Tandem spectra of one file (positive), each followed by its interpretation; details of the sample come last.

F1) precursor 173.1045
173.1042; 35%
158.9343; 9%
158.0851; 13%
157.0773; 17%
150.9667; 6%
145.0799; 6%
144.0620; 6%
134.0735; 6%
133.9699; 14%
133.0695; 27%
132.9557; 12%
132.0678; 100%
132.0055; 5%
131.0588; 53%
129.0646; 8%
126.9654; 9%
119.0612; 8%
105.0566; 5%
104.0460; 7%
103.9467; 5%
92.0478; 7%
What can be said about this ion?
Best ion formula, uncertain: C11H13N2+. May be an in-source fragment. RT = 162 s

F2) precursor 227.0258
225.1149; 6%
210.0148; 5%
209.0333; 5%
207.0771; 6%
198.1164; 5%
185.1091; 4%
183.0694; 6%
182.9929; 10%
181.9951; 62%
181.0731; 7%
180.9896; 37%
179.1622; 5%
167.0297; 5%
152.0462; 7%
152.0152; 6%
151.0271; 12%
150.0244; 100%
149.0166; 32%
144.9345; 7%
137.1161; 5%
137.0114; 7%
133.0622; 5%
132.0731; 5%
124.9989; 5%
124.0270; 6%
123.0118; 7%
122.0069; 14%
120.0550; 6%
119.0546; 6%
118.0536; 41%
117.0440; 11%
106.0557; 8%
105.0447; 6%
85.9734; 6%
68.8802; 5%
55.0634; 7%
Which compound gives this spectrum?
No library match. Formula candidates: C12H7N2OS+ (54% of fragment height). RT = 169 s

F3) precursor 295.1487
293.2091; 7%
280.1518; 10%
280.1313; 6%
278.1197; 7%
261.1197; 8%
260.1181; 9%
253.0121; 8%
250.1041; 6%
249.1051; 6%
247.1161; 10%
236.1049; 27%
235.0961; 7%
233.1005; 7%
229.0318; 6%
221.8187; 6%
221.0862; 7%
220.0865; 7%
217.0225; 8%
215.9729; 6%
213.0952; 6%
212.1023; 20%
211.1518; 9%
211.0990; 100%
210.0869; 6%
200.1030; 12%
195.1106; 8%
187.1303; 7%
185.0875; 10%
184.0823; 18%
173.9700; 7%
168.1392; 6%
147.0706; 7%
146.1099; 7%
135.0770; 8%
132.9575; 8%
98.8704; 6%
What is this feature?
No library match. Formula candidates: C11H23N2O7+ (48% of fragment height). RT = 195 s

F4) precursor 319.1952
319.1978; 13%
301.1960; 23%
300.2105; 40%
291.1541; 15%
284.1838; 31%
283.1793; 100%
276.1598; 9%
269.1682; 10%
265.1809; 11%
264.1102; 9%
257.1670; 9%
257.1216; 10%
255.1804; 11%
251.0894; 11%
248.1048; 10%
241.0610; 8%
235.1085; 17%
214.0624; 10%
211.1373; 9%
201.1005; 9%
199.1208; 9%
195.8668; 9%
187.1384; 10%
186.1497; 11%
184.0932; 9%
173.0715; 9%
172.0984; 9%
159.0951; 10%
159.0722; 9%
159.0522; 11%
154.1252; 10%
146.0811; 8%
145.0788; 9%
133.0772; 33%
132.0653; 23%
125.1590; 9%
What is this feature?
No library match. No confident formula. Mass differences fit CH2O2 + H2O to 255.1804. By mass alone: 132.0653 C5H10NO3+. RT = 224 s

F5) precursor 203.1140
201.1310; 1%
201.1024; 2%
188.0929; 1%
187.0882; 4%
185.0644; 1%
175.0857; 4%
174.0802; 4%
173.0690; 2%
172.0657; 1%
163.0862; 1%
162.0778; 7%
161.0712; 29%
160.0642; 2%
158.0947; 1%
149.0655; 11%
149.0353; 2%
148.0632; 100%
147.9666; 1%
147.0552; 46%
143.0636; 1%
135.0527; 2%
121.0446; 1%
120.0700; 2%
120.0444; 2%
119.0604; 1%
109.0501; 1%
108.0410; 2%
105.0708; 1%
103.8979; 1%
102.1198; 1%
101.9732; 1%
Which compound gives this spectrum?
Fragment formulas: 187.0882 C11H11N2O+, 161.0712 C9H9N2O+, 147.0552 C8H7N2O+. Ion C12H15N2O+, likely [M+H]+ of C12H14N2O; structure open. RT = 224 s

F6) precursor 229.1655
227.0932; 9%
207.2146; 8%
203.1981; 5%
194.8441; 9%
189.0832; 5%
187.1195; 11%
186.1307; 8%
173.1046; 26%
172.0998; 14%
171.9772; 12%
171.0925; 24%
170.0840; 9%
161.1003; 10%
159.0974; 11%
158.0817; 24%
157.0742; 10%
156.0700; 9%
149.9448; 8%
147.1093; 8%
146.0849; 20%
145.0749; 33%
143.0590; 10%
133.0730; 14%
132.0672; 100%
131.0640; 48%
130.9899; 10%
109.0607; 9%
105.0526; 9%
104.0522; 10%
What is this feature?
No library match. No confident formula. Mass differences fit C3H6 to 187.1195, C4H8 to 173.1046. RT = 267 s

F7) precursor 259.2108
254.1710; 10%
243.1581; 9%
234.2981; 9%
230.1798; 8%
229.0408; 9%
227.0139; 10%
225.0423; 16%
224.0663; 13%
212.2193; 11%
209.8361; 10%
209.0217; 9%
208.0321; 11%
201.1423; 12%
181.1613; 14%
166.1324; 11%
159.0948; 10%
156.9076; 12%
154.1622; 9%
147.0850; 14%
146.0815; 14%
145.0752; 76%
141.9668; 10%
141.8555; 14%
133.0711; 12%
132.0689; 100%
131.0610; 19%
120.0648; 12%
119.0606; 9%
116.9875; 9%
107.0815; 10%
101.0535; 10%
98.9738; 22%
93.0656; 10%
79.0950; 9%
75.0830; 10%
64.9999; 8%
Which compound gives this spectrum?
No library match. No confident formula. RT = 326 s

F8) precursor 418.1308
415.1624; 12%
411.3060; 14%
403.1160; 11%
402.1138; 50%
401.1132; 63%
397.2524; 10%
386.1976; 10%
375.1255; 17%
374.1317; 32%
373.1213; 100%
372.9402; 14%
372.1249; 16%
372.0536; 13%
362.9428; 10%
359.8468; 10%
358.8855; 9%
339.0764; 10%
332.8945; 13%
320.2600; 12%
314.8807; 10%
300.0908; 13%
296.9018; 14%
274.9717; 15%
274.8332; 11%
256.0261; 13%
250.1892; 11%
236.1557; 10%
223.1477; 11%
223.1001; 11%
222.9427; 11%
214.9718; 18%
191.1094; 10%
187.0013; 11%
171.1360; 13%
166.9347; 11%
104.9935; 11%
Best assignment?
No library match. No confident formula. Mass differences fit HNCO to 375.1255, CH2O2 to 372.1249. RT = 346 s

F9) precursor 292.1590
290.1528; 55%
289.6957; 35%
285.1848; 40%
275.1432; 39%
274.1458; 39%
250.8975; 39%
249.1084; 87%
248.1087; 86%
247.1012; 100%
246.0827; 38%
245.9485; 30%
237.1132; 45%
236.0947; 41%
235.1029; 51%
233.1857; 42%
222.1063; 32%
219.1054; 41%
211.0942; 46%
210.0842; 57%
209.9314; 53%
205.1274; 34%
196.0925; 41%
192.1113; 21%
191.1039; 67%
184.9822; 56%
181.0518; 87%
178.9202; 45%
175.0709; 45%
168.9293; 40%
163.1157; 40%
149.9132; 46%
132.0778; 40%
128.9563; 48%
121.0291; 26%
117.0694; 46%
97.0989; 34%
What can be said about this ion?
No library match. No confident formula. Mass differences fit C2H7N to 247.1012, C5H7NO3 to 163.1157. RT = 413 s

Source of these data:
Acquired on: impact
Study design: Marine sea surface water and sea spray aerosol samples were collected over a period of weeks in a mesocosm-type study (CAICE). Surface water was extracted on C18 or carbon (CARB) solid-phase filters and compared with aerosol samples by LC-MS.
Extract: C18 solid-phase filter
Material: sea surface water
Method: injection 20 uL
Title: CAICE CARB C18 Aerosol Headspace Samples Maxis Impact LCMS Runs
Tags: CAICE
